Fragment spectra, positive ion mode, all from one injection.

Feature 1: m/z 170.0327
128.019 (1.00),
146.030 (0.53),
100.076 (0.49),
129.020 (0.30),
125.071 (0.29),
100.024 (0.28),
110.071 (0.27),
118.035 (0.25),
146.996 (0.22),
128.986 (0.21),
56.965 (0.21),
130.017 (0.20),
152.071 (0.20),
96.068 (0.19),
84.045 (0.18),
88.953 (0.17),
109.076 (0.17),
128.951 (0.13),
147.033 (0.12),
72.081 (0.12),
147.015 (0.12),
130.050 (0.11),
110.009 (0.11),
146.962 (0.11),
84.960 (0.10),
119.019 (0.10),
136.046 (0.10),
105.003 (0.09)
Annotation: Ion formula probably C4H9KN3O2+. This ion alone may not settle the call. Some main peaks are unassigned, so the spectrum may be mixed. tR 0.3 min.

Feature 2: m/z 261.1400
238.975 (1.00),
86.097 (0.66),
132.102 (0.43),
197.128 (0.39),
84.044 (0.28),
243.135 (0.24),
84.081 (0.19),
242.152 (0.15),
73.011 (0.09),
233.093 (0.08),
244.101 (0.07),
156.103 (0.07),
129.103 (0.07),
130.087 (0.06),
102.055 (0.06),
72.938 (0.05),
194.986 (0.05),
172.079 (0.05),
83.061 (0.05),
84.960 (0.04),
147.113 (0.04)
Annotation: By mass alone: 132.102 C6H14NO2+, 129.103 C6H13N2O+, 102.055 C4H8NO2+, 86.097 C5H12N+, 84.081 C5H10N+, 84.044 C4H6NO+. Often a marker: 86.097 (leucine or isoleucine immonium), 84.081 (lysine or pipecolate immonium), 84.044 (glutamate or glutamine fragment); isomers are possible. Formula: undetermined. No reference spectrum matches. tR 0.6 min.

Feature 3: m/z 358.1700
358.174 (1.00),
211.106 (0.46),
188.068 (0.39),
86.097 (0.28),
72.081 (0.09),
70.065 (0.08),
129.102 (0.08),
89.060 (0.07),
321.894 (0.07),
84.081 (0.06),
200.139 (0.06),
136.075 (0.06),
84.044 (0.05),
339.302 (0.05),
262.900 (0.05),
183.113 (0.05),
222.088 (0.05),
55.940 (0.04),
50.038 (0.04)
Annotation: By mass alone: 89.060 C4H9O2+, 86.097 C5H12N+, 84.081 C5H10N+, 84.044 C4H6NO+, 72.081 C4H10N+, 70.065 C4H8N+. Often a marker: 89.060 (polyethylene glycol unit), 86.097 (leucine or isoleucine immonium), 70.065 (proline immonium); isomers are possible. Formula: undetermined. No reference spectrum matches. tR 2.5 min.

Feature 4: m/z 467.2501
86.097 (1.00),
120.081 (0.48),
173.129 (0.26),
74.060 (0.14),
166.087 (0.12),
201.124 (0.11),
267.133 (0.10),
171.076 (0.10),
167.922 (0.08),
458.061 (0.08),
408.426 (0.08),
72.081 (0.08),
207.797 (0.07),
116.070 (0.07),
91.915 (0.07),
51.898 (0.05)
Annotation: Ion formula probably C22H35N4O7+. (p = 0.61). tR 3.0 min.
Fragment ions: 72.081 C4H10N+; 74.060 C3H8NO+; 86.097 C5H12N+; 116.070 C5H10NO2+; 120.081 C8H10N+; 166.087 C9H12NO2+; 171.076 C7H11N2O3+; 173.129 C8H17N2O2+; 201.124 C9H17N2O3+

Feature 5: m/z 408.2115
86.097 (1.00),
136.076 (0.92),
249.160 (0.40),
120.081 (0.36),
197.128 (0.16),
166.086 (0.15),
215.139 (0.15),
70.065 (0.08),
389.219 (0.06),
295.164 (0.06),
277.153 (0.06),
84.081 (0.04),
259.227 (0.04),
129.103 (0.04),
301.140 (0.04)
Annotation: Likely formula C20H29N3O6 ([M+H]+, ion C20H30N3O6+). Class: Polypeptides. (p = 0.97). tR 3.0 min.
Ranked candidates for C20H29N3O6 [M+H]+: Glu-Leu-Phe, CC(C)CC(NC(=O)C(N)CCC(=O)O)C(=O)NC(Cc1ccccc1)C(=O)O 8%; Glu-Ile-Phe, CCC(C)C(NC(=O)C(N)CCC(=O)O)C(=O)NC(Cc1ccccc1)C(=O)O 3%; not listed 89%
Fragment ions: 70.065 C4H8N+; 84.081 C5H10N+; 86.097 C5H12N+; 120.081 C8H10N+; 129.103 C6H13N2O+; 136.076 C8H10NO+; 166.086 C9H12NO2+; 197.128 C10H17N2O2+; 215.139 C10H19N2O3+; 249.160 C14H21N2O2+; 301.140 C13H21N2O6+

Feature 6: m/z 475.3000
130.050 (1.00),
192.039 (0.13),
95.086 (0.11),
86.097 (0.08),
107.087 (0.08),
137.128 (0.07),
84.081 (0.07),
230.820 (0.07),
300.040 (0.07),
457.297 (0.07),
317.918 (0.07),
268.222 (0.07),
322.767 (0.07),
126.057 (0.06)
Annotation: By mass alone: 130.050 C5H8NO3+, 95.086 C7H11+, 86.097 C5H12N+, 84.081 C5H10N+. Formula: undetermined. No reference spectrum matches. tR 3.5 min.

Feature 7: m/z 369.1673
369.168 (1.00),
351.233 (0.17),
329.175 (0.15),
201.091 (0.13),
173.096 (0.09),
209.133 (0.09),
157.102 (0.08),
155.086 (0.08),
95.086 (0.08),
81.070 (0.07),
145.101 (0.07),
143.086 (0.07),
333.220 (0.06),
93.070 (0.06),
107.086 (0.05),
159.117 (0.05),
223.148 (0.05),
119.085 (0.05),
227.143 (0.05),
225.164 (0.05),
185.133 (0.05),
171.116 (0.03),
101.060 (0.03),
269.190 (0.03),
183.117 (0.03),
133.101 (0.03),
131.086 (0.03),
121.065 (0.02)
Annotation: Likely formula C20H26O5 ([M+Na]+, ion C20H26NaO5+). This ion alone may not settle the call. (p = 0.81). tR 4.0 min.
Fragment ions: 81.070 C6H9+; 93.070 C7H9+; 95.086 C7H11+; 101.060 C5H9O2+; 107.086 C8H11+; 119.085 C9H11+; 121.065 C8H9O+; 131.086 C10H11+; 133.101 C10H13+; 143.086 C11H11+; 145.101 C11H13+; 155.086 C12H11+; 157.102 C12H13+; 159.117 C12H15+; 171.116 C13H15+; 173.096 C12H13O+; 183.117 C14H15+; 185.133 C14H17+; 201.091 C13H13O2+; 209.133 C16H17+; 223.148 C17H19+; 225.164 C17H21+; 227.143 C16H19O+; 329.175 C20H25O4+ loss of HNaO; 369.168 C20H26NaO5+ precursor

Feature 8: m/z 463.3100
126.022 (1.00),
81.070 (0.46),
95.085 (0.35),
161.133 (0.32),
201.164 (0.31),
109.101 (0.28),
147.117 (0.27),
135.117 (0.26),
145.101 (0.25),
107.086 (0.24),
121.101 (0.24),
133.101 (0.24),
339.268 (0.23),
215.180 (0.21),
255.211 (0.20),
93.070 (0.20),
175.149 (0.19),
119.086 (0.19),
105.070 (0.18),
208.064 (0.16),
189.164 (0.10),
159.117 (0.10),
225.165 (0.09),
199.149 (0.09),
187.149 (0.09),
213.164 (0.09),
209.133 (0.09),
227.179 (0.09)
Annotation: By mass alone: 161.133 C12H17+, 159.117 C12H15+, 147.117 C11H15+, 145.101 C11H13+, 135.117 C10H15+, 133.101 C10H13+, 121.101 C9H13+, 119.086 C9H11+, 109.101 C8H13+, 107.086 C8H11+, 105.070 C8H9+, 95.085 C7H11+, 93.070 C7H9+, 81.070 C6H9+. Candidate ion formulas, none certain: C25H43N4O2S+ 0.17. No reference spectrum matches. tR 4.1 min.

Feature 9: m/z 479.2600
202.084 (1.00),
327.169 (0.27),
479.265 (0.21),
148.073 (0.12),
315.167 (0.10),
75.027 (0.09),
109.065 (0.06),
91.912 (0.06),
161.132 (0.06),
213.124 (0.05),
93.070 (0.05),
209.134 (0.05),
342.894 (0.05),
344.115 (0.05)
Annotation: By mass alone: 161.132 C12H17+, 109.065 C7H9O+, 93.070 C7H9+. Formula: undetermined. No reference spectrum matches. tR 4.4 min.

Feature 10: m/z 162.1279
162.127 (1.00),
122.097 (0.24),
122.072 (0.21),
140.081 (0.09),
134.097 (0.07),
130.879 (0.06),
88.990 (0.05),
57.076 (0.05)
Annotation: Ion formula probably C11H16N+. tR 11.7 min.

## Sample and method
Source: Rattus norvegicus
Mass spectrometer: Q Exactive
Preparation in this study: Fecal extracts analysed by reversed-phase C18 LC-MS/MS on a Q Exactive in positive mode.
Treatment: control diet
Setting: normal light-dark cycle
Material: feces
Project: ONR Primary - Rat - fecal
Keywords: ONR, Stool, metabolomics, sleep, GNPS
MassIVE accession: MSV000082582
